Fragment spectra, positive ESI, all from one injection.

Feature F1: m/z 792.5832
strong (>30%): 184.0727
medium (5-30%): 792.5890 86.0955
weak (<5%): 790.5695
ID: Best ion formula, uncertain: C46H83NO7P+. This scan alone may not settle the call. RT 929 s.
Peak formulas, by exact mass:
  86.0955 = C5H12N+
  792.5890 = C46H83NO7P+ (precursor)

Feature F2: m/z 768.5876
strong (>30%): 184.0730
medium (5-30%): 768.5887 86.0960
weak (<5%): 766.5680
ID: Probably PC O-36:4, C44H82NO7P, as [M+H]+. RT 1083 s.
Peak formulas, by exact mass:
  86.0960 = C5H12N+
  768.5887 = C44H83NO7P+ (precursor)

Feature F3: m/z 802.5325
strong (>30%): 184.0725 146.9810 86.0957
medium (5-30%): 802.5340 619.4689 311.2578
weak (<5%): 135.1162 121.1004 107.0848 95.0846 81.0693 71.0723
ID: Ion formula C44H78NNaO8P+; adduct and structure open. RT 1182 s.
Peak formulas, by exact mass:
  81.0693 = C6H9+
  86.0957 = C5H12N+
  146.9810 = C2H5NaO4P+
  311.2578 = C19H35O3+
  802.5340 = C44H78NNaO8P+ (precursor)

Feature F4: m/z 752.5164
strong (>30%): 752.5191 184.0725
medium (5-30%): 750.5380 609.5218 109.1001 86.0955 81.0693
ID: Best ion formula, uncertain: C40H76NNaO8P+. RT 1212 s.
Peak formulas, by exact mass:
  81.0693 = C6H9+
  86.0955 = C5H12N+
  109.1001 = C8H13+
  752.5191 = C40H76NNaO8P+ (precursor)

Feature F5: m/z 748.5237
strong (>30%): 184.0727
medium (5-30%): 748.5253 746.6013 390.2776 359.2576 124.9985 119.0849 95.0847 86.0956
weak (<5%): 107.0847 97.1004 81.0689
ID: Best ion formula, uncertain: C43H75NO7P+. RT 1212 s.
Peak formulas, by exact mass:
  81.0689 = C6H9+
  86.0956 = C5H12N+
  95.0847 = C7H11+
  107.0847 = C8H11+
  119.0849 = C9H11+
  124.9985 = C2H6O4P+
  359.2576 = C23H35O3+
  390.2776 = C27H36NO+
  748.5253 = C43H75NO7P+ (precursor)

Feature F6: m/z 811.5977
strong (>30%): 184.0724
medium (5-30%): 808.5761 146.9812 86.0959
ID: Tentatively the lipid PC 38:4 (C46H84NO8P, [M+H]+). The selected precursor is its M+1 isotope peak. RT 1234 s.

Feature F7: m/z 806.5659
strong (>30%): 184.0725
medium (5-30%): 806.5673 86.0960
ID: Likely formula C46H80NO8P ([M+H]+, ion C46H81NO8P+). Likely class: Glycerophospholipids. RT 1260 s.
Peak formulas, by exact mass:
  86.0960 = C5H12N+
  806.5673 = C46H81NO8P+ (precursor)

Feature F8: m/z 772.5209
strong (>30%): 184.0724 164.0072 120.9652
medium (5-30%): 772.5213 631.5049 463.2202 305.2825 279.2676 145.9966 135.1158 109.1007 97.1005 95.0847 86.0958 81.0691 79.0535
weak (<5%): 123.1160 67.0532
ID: By mass alone: 135.1158 C10H15+, 109.1007 C8H13+, 97.1005 C7H13+, 95.0847 C7H11+, 86.0958 C5H12N+, 81.0691 C6H9+, 79.0535 C6H7+. RT 1308 s.

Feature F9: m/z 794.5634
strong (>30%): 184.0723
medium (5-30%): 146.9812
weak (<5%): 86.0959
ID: Likely formula C45H82NO9P ([M+H-H2O]+, ion C45H81NO8P+). RT 1322 s.
Peak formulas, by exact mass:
  86.0959 = C5H12N+

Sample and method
Species: Mus musculus
Instrument: impact II
Study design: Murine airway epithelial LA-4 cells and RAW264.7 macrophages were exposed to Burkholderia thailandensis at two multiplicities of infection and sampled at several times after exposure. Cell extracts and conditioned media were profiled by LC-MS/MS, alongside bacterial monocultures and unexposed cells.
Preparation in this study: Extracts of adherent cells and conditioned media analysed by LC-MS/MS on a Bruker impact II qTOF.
Sample metadata: time: 24 h post exposure; strain: LA-4; material: cells; treatment: unexposed control
Data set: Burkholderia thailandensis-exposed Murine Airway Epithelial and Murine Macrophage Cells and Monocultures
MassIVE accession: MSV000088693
